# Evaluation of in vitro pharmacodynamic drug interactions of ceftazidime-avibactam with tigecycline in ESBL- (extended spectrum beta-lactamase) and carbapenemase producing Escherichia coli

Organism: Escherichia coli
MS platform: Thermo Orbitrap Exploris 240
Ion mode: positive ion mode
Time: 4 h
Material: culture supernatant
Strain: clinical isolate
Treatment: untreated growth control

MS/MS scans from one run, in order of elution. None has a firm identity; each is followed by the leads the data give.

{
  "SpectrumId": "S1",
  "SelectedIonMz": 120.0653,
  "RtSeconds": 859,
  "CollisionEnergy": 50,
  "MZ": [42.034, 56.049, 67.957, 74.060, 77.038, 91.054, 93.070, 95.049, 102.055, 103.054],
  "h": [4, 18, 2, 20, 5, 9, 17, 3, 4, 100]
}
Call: The ion is C4H10NO3+. The spectrum may be mixed.

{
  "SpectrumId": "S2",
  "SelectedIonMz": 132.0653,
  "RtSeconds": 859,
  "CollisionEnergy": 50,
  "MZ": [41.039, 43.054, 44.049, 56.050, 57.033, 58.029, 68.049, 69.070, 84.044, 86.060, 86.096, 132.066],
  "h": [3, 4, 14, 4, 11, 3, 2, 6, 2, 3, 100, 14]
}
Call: The ion is C5H10NO3+. Much of the strong signal is not assigned to this ion. The spectrum may be mixed.

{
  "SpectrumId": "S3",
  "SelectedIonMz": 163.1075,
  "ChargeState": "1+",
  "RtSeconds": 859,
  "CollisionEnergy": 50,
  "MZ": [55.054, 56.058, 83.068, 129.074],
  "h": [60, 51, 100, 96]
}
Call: The ion is C6H15N2O3+. A better scan would help confirm this. Much of the strong signal is not assigned to this ion.

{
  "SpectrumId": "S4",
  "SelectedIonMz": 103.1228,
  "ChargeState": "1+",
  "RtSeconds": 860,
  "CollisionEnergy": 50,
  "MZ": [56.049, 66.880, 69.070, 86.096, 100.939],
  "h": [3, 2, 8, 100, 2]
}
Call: Likely Cadaverine, NCCCCCN (C5H14N2, [M+H]+). Class: Organonitrogen compounds.
Chance of each structure for C5H14N2 [M+H]+: Cadaverine, NCCCCCN, p=0.86 | other, p=0.14
Peak assignments: m/z 86.096 C5H12N+ loss of NH3

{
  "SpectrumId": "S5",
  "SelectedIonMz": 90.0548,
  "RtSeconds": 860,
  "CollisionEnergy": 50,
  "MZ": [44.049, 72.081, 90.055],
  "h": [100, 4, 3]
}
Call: Tentatively Alanine, CC(N)C(=O)O (C3H7NO2, [M+H]+).
Chance of each structure for C3H7NO2 [M+H]+: Alanine, CC(N)C(=O)O, p=0.51 | Sarcosine, CNCC(=O)O, p=0.13 | other, p=0.36
Peak assignments: m/z 44.049 C2H6N+ loss of CH2O2 | m/z 90.055 C3H8NO2+ precursor

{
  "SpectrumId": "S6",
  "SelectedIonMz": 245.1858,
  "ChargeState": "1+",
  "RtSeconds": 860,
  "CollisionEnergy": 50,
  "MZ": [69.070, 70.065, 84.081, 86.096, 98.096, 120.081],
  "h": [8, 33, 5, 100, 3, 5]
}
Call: [M+H]+ of C12H24N2O3; a weak lead is H-Leu-Ile-OH, CCC(C)C(NC(=O)C(N)CC(C)C)C(=O)O or something close to it. Class: Carboxylic acids and derivatives.
Peak assignments: m/z 69.070 C5H9+ | m/z 70.065 C4H8N+ | m/z 84.081 C5H10N+ | m/z 86.096 C5H12N+ | m/z 120.081 C8H10N+

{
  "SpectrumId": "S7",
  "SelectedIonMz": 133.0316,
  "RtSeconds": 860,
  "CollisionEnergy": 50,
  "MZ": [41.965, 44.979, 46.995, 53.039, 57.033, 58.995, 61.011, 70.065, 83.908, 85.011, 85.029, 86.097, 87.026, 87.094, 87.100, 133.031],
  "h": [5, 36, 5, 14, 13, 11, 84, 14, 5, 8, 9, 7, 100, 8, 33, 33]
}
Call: Neutral losses: CH2O2 to 87.026. Fragments with one fitting formula: 85.029 C4H5O2+, 57.033 C3H5O+, 53.039 C4H5+. Formula: undetermined. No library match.

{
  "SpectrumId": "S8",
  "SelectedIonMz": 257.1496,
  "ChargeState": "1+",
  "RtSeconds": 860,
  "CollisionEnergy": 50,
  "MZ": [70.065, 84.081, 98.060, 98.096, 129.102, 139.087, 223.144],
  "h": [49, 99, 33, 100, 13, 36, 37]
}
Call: Ion C12H21N2O4+, likely [M+H]+ of C12H20N2O4; structure open. Class: Carboxylic acids and derivatives. A better scan would help confirm this. The spectrum may be mixed.
Chance of each structure for C12H20N2O4 [M+H]+: CCC(C)C(NC(=O)CN1CCCC1=O)C(=O)O, p=0.09 | CC(C)CC(NC(=O)C1CCCN1C=O)C(=O)O (in silico), p=0.05 | CCC(C)C(NC(=O)C1CCCN1C=O)C(=O)O (in silico), p=0.05 | CC(C)CC(NC(=O)CN1CCCC1=O)C(=O)O, p=0.03 | other, p=0.78
Peak assignments: m/z 70.065 C4H8N+ | m/z 84.081 C5H10N+ | m/z 98.060 C5H8NO+ | m/z 98.096 C6H12N+ | m/z 129.102 C6H13N2O+ | m/z 139.087 C7H11N2O+

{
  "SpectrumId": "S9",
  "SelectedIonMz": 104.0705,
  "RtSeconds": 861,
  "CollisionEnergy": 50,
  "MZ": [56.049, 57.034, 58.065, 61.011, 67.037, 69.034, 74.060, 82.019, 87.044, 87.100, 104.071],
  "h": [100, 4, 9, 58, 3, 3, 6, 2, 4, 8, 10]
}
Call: Ion C4H10NO2+, likely [M+H]+ of C4H9NO2; structure open.
Chance of each structure for C4H9NO2 [M+H]+: (3-aminooxetan-3-yl)methanol, NC1(CO)COC1, p=0.11 | other, p=0.89
Peak assignments: m/z 56.049 C3H6N+ loss of CH4O2 | m/z 57.034 C3H5O+ loss of CH5NO | m/z 58.065 C3H8N+ loss of CH2O2 | m/z 74.060 C3H8NO+ loss of CH2O | m/z 87.044 C4H7O2+ loss of NH3 | m/z 104.071 C4H10NO2+ precursor

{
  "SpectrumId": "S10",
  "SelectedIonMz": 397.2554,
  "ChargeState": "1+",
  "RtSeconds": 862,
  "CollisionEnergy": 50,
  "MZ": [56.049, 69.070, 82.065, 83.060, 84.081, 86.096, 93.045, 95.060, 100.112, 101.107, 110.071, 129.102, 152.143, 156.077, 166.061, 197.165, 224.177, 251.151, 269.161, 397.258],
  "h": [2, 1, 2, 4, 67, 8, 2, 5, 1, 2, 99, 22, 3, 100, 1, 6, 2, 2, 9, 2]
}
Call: [M+H]+ of C18H32N6O4; a weak lead is CC(C)CC(NC(=O)C(Cc1cnc[nH]1)NC(=O)C(N)CCCCN)C(=O)O or something close to it. Class: Polypeptides.
Peak assignments: m/z 84.081 C5H10N+ | m/z 86.096 C5H12N+ | m/z 95.060 C5H7N2+ | m/z 110.071 C5H8N3+ | m/z 129.102 C6H13N2O+ | m/z 156.077 C6H10N3O2+ | m/z 197.165 C11H21N2O+ | m/z 269.161 C12H21N4O3+ | m/z 397.258 C18H33N6O4+ precursor

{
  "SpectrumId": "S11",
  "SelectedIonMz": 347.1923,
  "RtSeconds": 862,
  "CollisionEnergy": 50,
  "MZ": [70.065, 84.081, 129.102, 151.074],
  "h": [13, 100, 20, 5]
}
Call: Ion C14H27N4O6+, likely [M+H]+ of C14H26N4O6; structure open.
Chance of each structure for C14H26N4O6 [M+H]+: Lys-Glu-Ala, CC(NC(=O)C(CCC(=O)O)NC(=O)C(N)CCCCN)C(=O)O, p=0.27 | Glu-Lys-Ala, CC(NC(=O)C(CCCCN)NC(=O)C(N)CCC(=O)O)C(=O)O, p=0.06 | other, p=0.67
Peak assignments: m/z 70.065 C4H8N+ | m/z 84.081 C5H10N+ | m/z 129.102 C6H13N2O+

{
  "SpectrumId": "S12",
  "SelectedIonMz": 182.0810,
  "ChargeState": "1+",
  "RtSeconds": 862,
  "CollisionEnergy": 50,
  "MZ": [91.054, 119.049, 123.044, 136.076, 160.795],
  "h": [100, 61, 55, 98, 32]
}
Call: [M+H]+ of C9H11NO3; a weak lead is Tyrosine, NC(Cc1ccc(O)cc1)C(=O)O or something close to it.
Chance of each structure for C9H11NO3 [M+H]+: Tyrosine, NC(Cc1ccc(O)cc1)C(=O)O, p=0.42 | 3-Hydroxyphenylalanine, NC(Cc1cccc(O)c1)C(=O)O, p=0.06 | other, p=0.52
Peak assignments: m/z 91.054 C7H7+ loss of C2H5NO3 | m/z 119.049 C8H7O+ loss of CH5NO2 | m/z 123.044 C7H7O2+ loss of C2H5NO | m/z 136.076 C8H10NO+ loss of CH2O2

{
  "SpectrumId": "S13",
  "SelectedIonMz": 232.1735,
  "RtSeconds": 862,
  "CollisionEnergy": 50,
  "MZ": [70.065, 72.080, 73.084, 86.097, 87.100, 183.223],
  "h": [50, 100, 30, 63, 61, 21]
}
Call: [M+H]+ of C11H22N2O3; a weak lead is ValylIsoleucine, CCC(C)C(NC(=O)C(N)C(C)C)C(=O)O or something close to it. Class: Carboxylic acids and derivatives. The selected precursor is its M+1 isotope peak.

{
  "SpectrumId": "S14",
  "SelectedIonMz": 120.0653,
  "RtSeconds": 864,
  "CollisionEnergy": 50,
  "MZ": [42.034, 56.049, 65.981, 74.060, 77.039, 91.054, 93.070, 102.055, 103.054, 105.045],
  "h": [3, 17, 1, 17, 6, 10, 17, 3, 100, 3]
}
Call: The ion is C4H10NO3+. The spectrum may be mixed.

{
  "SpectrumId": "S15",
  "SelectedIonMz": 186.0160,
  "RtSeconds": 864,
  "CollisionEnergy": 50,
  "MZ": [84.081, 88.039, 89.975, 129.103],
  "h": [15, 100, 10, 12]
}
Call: Likely O-phosphoserine, NC(COP(=O)(O)O)C(=O)O (C3H8NO6P, [M+H]+).
Chance of each structure for C3H8NO6P [M+H]+: O-phosphoserine, NC(COP(=O)(O)O)C(=O)O, p=0.83 | other, p=0.17
Peak assignments: m/z 88.039 C3H6NO2+ loss of H3PO4

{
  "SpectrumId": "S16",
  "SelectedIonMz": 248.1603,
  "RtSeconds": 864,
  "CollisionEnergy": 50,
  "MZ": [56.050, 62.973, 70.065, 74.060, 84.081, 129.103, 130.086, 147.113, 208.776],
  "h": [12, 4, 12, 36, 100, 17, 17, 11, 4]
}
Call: [M+H]+ of C10H21N3O4; probably Thr-Lys, CC(O)C(N)C(=O)NC(CCCCN)C(=O)O or a near isomer. Class: Carboxylic acids and derivatives.
Chance of each structure for C10H21N3O4 [M+H]+: Thr-Lys, CC(O)C(N)C(=O)NC(CCCCN)C(=O)O, p=0.73 | other, p=0.27
Peak assignments: m/z 56.050 C3H6N+ | m/z 70.065 C4H8N+ | m/z 74.060 C3H8NO+ | m/z 84.081 C5H10N+ | m/z 129.103 C6H13N2O+ | m/z 130.086 C6H12NO2+ | m/z 147.113 C6H15N2O2+

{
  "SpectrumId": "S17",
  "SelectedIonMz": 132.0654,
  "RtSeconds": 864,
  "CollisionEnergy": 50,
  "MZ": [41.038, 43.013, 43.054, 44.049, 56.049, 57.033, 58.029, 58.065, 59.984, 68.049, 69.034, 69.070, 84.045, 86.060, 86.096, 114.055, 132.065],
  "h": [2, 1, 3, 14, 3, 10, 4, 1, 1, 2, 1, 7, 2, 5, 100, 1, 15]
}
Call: The ion is C5H10NO3+. Much of the strong signal is not assigned to this ion. The spectrum may be mixed.

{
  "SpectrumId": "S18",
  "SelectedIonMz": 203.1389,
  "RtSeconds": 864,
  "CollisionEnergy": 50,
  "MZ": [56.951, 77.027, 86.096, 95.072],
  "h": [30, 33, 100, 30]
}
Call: Best ion formula, uncertain: C9H19N2O3+. Class: Carboxylic acids and derivatives.
Chance of each structure for C9H18N2O3 [M+H]+: Leu-ala, CC(C)CC(N)C(=O)NC(C)C(=O)O, p=0.42 | other, p=0.58
Peak assignments: m/z 77.027 C5H3N+• | m/z 86.096 C5H12N+

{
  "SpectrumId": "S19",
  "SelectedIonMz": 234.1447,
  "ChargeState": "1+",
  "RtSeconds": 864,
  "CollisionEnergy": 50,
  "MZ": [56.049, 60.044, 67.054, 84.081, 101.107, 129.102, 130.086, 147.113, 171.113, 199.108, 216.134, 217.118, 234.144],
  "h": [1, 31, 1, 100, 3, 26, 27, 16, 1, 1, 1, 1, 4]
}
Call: [M+H]+ of C9H19N3O4; probably Seryl-lysine, NCCCCC(NC(=O)C(N)CO)C(=O)O or a near isomer. Class: Carboxylic acids and derivatives.
Chance of each structure for C9H19N3O4 [M+H]+: Seryl-lysine, NCCCCC(NC(=O)C(N)CO)C(=O)O, p=0.78 | other, p=0.22
Peak assignments: m/z 60.044 C2H6NO+ | m/z 84.081 C5H10N+ | m/z 129.102 C6H13N2O+ | m/z 130.086 C6H12NO2+ | m/z 147.113 C6H15N2O2+ loss of C3H5NO2 | m/z 234.144 C9H20N3O4+ precursor
